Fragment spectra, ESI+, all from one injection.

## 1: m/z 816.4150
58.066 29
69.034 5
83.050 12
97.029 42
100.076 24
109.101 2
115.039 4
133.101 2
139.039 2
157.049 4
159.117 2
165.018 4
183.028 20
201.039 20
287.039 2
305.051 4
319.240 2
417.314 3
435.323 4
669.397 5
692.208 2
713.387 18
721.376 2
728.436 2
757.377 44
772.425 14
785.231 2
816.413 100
Mass differences fit CO2 to 772.425. Fragments with one fitting formula: 133.101 C10H13+, 115.039 C5H7O3+, 100.076 C5H10NO+, 97.029 C5H5O2+, 83.050 C5H7O+, 69.034 C4H5O+, 58.066 C3H8N+. Formula: undetermined. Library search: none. Retention time: 469 s.

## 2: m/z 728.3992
58.066 18 C3H8N+
83.050 9 C5H7O+
85.029 2
87.008 2
95.086 3 C7H11+
97.029 8 C5H5O2+
100.076 16 C5H10NO+
105.018 3 C3H5O4+
107.086 3 C8H11+
109.101 3 C8H13+
115.039 10 C5H7O3+
177.126 2
181.087 2 C10H13O3+
184.074 2
185.133 3 C14H17+
197.085 2
201.039 15 C8H9O6+
219.049 3
241.194 2
415.300 4 C30H39O+
433.307 5
451.318 3
505.609 2
625.369 10
669.362 52 C38H53O10+ loss of C2H5NO
684.408 13 C39H58NO9+ loss of CO2
687.436 3
728.399 100 C40H58NO11+ precursor
Ion formula probably C40H58NO11+. Another ion of the same compound would help confirm this. Retention time: 469 s.

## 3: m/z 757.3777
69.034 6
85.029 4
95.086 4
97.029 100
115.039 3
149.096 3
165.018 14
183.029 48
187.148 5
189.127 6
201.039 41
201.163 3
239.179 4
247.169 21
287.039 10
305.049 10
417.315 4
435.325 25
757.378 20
Tentative formulas, best first: C41H57O13+ (score 0.59, explains 100%); C34H62O16P+ (score 0.30, explains 100%). The first would be C41H56O13 as [M+H]+. Assuming C41H57O13+: assigned ions: 435.325 C30H43O2+, 417.315 C30H41O+, 305.049 C11H13O10+, 287.039 C11H11O9+, 247.169 C16H23O2+, 239.179 C18H23+, 201.039 C8H9O6+, 189.127 C13H17O+, 187.148 C14H19+, 183.029 C8H7O5+, 165.018 C8H5O4+, 97.029 C5H5O2+, 95.086 C7H11+, 69.034 C4H5O+. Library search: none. Retention time: 474 s.

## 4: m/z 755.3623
69.034 7 C4H5O+
85.029 3
95.086 3
97.029 100 C5H5O2+
107.086 5 C8H11+
139.039 5 C7H7O3+
157.049 5 C7H9O4+
165.018 11 C8H5O4+
183.029 50 C8H7O5+
185.132 3
201.039 31 C8H9O6+
237.163 3
287.039 7
289.194 3
305.051 7 C11H13O10+
361.250 4
415.298 7
433.310 42
450.312 3
451.320 6
667.388 6
711.373 15 C38H56NaO11+ loss of CO2
755.362 60 C39H56NaO13+ precursor
Ion formula probably C39H56NaO13+. Another ion of the same compound would help confirm this. Retention time: 471 s.

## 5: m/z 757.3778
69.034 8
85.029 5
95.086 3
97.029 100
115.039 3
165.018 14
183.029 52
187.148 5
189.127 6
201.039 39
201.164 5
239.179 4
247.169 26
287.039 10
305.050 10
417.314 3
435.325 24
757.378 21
Tentative formulas, best first: C41H57O13+ (score 0.59, explains 100%); C34H62O16P+ (score 0.27, explains 100%). The first would be C41H56O13 as [M+H]+. Assuming C41H57O13+: main product ions: 435.325 C30H43O2+, 305.050 C11H13O10+, 287.039 C11H11O9+, 247.169 C16H23O2+, 201.164 C15H21+, 201.039 C8H9O6+, 189.127 C13H17O+, 187.148 C14H19+, 183.029 C8H7O5+, 165.018 C8H5O4+, 97.029 C5H5O2+, 85.029 C4H5O2+, 69.034 C4H5O+. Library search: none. Retention time: 473 s.

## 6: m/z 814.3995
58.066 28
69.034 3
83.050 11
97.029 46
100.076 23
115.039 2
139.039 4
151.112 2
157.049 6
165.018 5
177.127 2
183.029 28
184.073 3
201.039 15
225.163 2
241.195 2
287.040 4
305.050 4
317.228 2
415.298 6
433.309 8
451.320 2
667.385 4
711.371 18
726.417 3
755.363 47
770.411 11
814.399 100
Mass differences fit CO2 to 770.411. Fragments with one fitting formula: 100.076 C5H10NO+, 97.029 C5H5O2+, 83.050 C5H7O+, 69.034 C4H5O+, 58.066 C3H8N+. Formula: undetermined. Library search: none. Retention time: 470 s.

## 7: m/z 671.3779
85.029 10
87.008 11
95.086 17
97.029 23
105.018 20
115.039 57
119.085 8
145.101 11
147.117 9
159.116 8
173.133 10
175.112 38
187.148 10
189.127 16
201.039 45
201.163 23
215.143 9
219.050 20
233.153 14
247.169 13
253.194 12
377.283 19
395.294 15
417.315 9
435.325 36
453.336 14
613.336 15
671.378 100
Tentative formulas, best first: C38H55O10+ (score 0.59, explains 100%); C31H60O13P+ (score 0.13, explains 100%). The first would be C38H54O10 as [M+H]+. Assuming C38H55O10+: fragments: 613.336 C35H49O9+, 453.336 C30H45O3+, 435.325 C30H43O2+, 417.315 C30H41O+, 395.294 C27H39O2+, 377.283 C27H37O+, 253.194 C19H25+, 247.169 C16H23O2+, 233.153 C15H21O2+, 219.050 C8H11O7+, 215.143 C15H19O+, 201.163 C15H21+, 201.039 C8H9O6+, 189.127 C13H17O+, 187.148 C14H19+, 175.112 C12H15O+, 173.133 C13H17+, 159.116 C12H15+, 147.117 C11H15+, 145.101 C11H13+, 119.085 C9H11+, 115.039 C5H7O3+, 105.018 C3H5O4+, 97.029 C5H5O2+, 95.086 C7H11+, 87.008 C3H3O3+, 85.029 C4H5O2+. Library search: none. Retention time: 470 s.

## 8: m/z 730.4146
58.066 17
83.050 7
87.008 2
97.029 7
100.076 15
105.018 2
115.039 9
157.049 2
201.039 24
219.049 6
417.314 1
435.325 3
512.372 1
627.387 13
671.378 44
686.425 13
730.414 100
Mass differences fit CO2 to 686.425. Fragments with one fitting formula: 115.039 C5H7O3+, 100.076 C5H10NO+, 97.029 C5H5O2+, 87.008 C3H3O3+, 83.050 C5H7O+, 58.066 C3H8N+. Tentative formulas, best first: C40H60NO11+ (score 0.27, explains 100%); C33H65NO14P+ (score 0.21, explains 100%). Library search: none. Retention time: 471 s.

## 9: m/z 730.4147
58.066 15 C3H8N+
69.034 2 C4H5O+
83.050 6 C5H7O+
92.026 1
97.029 6 C5H5O2+
100.076 15 C5H10NO+
105.018 1
115.039 10 C5H7O3+
133.101 1
157.049 1
177.127 2 C12H17O+
201.039 22 C8H9O6+
219.050 5 C8H11O7+
417.317 2 C30H41O+
500.549 1
512.374 2
627.388 13
671.378 40
686.423 16 C37H61NNaO9+ loss of CO2
730.414 100 C38H61NNaO11+ precursor
Ion formula probably C38H61NNaO11+. Another ion of the same compound would help confirm this. Retention time: 472 s.

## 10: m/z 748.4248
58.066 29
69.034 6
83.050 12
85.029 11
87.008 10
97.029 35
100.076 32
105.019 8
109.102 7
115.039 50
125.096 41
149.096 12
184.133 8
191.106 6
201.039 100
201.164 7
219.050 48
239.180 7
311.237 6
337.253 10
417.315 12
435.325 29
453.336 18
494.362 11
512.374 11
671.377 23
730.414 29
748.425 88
Mass differences fit H2O to 730.414. Tentative formulas, best first: C33H67NO15P+ (score 0.69, explains 100%); C40H62NO12+ (score 0.21, explains 100%). Assuming C33H67NO15P+: main product ions: 730.414 C33H65NO14P+, 671.377 C31H60O13P+, 512.374 C25H55NO7P+, 494.362 C25H53NO6P+, 453.336 C23H50O6P+, 435.325 C23H48O5P+, 417.315 C23H46O4P+, 337.253 C24H33O+, 311.237 C22H31O+, 239.180 C18H23+, 219.050 C8H11O7+, 201.164 C15H21+, 201.039 C8H9O6+, 191.106 C12H15O2+, 184.133 C10H18NO2+, 149.096 C10H13O+, 125.096 C8H13O+, 115.039 C5H7O3+, 109.102 C8H13+, 105.019 C3H5O4+, 100.076 C5H10NO+, 97.029 C5H5O2+, 87.008 C3H3O3+, 85.029 C4H5O2+, 83.050 C5H7O+, 69.034 C4H5O+, 58.066 C3H8N+. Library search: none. Retention time: 471 s.

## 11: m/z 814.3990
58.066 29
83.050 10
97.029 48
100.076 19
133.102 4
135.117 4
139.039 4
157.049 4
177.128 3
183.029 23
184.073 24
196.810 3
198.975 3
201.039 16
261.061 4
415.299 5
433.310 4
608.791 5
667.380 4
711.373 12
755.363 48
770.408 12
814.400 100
Mass differences fit CO2 to 770.408. Fragments with one fitting formula: 135.117 C10H15+, 100.076 C5H10NO+, 97.029 C5H5O2+, 83.050 C5H7O+, 58.066 C3H8N+. Formula: undetermined. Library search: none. Retention time: 471 s.

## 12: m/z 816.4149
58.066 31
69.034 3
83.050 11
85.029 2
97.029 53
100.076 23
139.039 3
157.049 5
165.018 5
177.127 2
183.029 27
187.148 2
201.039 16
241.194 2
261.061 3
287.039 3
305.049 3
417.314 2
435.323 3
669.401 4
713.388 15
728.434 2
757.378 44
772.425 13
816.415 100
Mass differences fit CO2 to 772.425. Fragments with one fitting formula: 100.076 C5H10NO+, 97.029 C5H5O2+, 83.050 C5H7O+, 69.034 C4H5O+, 58.066 C3H8N+. Formula: undetermined. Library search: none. Retention time: 472 s.

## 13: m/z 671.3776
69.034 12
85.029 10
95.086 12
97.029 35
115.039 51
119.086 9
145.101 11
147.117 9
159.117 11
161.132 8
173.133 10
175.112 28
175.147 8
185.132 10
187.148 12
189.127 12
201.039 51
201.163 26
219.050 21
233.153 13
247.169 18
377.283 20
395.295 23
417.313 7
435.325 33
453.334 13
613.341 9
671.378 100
Tentative formulas, best first: C38H55O10+ (score 0.52, explains 100%). The first would be C38H54O10 as [M+H]+. Assuming C38H55O10+: fragment formulas: 613.341 C35H49O9+, 453.334 C30H45O3+, 435.325 C30H43O2+, 395.295 C27H39O2+, 377.283 C27H37O+, 247.169 C16H23O2+, 233.153 C15H21O2+, 219.050 C8H11O7+, 201.163 C15H21+, 201.039 C8H9O6+, 189.127 C13H17O+, 187.148 C14H19+, 185.132 C14H17+, 175.147 C13H19+, 175.112 C12H15O+, 173.133 C13H17+, 161.132 C12H17+, 159.117 C12H15+, 147.117 C11H15+, 145.101 C11H13+, 119.086 C9H11+, 115.039 C5H7O3+, 97.029 C5H5O2+, 95.086 C7H11+, 85.029 C4H5O2+, 69.034 C4H5O+. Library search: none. Retention time: 473 s.

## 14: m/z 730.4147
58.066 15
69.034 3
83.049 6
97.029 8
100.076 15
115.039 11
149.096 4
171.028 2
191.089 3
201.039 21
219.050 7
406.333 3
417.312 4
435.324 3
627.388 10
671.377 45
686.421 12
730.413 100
Fragments with one fitting formula: 115.039 C5H7O3+, 100.076 C5H10NO+, 97.029 C5H5O2+, 83.049 C5H7O+, 69.034 C4H5O+, 58.066 C3H8N+. Tentative formulas, best first: C38H61NNaO11+ (score 0.25, explains 93%). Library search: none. Retention time: 473 s.

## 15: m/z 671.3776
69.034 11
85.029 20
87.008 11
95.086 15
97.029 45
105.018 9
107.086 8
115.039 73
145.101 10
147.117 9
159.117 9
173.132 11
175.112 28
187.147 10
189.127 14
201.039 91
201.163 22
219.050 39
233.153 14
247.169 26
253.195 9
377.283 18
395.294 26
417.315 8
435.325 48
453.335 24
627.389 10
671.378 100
Mass differences fit CO2 to 627.389. Tentative formulas, best first: C38H55O10+ (score 0.52, explains 100%); C31H60O13P+ (score 0.24, explains 100%). The first would be C38H54O10 as [M+H]+. Assuming C38H55O10+: fragments: 627.389 C37H55O8+, 453.335 C30H45O3+, 435.325 C30H43O2+, 417.315 C30H41O+, 395.294 C27H39O2+, 377.283 C27H37O+, 253.195 C19H25+, 247.169 C16H23O2+, 233.153 C15H21O2+, 219.050 C8H11O7+, 201.163 C15H21+, 201.039 C8H9O6+, 189.127 C13H17O+, 187.147 C14H19+, 175.112 C12H15O+, 173.132 C13H17+, 159.117 C12H15+, 147.117 C11H15+, 145.101 C11H13+, 115.039 C5H7O3+, 107.086 C8H11+, 105.018 C3H5O4+, 97.029 C5H5O2+, 95.086 C7H11+, 87.008 C3H3O3+, 85.029 C4H5O2+, 69.034 C4H5O+. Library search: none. Retention time: 472 s.

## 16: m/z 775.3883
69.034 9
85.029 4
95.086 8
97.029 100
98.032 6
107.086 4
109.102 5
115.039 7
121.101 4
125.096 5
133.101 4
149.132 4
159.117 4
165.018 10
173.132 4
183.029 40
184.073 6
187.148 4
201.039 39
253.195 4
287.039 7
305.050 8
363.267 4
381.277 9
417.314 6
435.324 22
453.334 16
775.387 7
Fragments with one fitting formula: 115.039 C5H7O3+, 109.102 C8H13+, 97.029 C5H5O2+, 95.086 C7H11+, 69.034 C4H5O+. Formula: undetermined. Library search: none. Retention time: 470 s.

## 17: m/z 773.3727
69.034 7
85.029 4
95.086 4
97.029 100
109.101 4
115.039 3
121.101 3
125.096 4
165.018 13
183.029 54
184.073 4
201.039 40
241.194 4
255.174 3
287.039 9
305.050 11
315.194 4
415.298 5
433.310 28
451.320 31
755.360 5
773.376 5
Fragments with one fitting formula: 97.029 C5H5O2+, 69.034 C4H5O+. Formula: undetermined. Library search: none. Retention time: 470 s.

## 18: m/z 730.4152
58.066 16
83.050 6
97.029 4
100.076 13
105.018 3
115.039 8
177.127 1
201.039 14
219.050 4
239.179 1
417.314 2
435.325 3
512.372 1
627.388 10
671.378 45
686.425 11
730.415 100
Mass differences fit CO2 to 686.425. Fragments with one fitting formula: 115.039 C5H7O3+, 105.018 C3H5O4+, 100.076 C5H10NO+, 97.029 C5H5O2+, 83.050 C5H7O+, 58.066 C3H8N+. Tentative formulas, best first: C40H60NO11+ (score 0.47, explains 95%). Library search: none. Retention time: 470 s.

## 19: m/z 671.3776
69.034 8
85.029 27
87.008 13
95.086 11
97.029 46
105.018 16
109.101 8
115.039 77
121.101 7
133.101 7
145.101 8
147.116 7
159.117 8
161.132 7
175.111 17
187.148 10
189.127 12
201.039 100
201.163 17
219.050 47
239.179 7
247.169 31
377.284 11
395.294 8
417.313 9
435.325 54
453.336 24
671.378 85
Tentative formulas, best first: C38H55O10+ (score 0.53, explains 97%); C31H60O13P+ (score 0.21, explains 100%). The first would be C38H54O10 as [M+H]+. Assuming C38H55O10+: assigned ions: 453.336 C30H45O3+, 435.325 C30H43O2+, 395.294 C27H39O2+, 377.284 C27H37O+, 247.169 C16H23O2+, 239.179 C18H23+, 219.050 C8H11O7+, 201.163 C15H21+, 201.039 C8H9O6+, 189.127 C13H17O+, 187.148 C14H19+, 175.111 C12H15O+, 161.132 C12H17+, 159.117 C12H15+, 147.116 C11H15+, 145.101 C11H13+, 133.101 C10H13+, 115.039 C5H7O3+, 109.101 C8H13+, 105.018 C3H5O4+, 97.029 C5H5O2+, 95.086 C7H11+, 87.008 C3H3O3+, 85.029 C4H5O2+, 69.034 C4H5O+. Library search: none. Retention time: 471 s.

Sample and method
Sample origin: Actaea racemosa
Mass spectrometer: Orbitrap Fusion
Study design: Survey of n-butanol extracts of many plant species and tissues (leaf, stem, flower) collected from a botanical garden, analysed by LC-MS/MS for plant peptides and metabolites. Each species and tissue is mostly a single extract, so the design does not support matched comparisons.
Setting: botanical garden, adult live plants
Material: leaf
Study: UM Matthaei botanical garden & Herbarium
Tags: Plant peptides
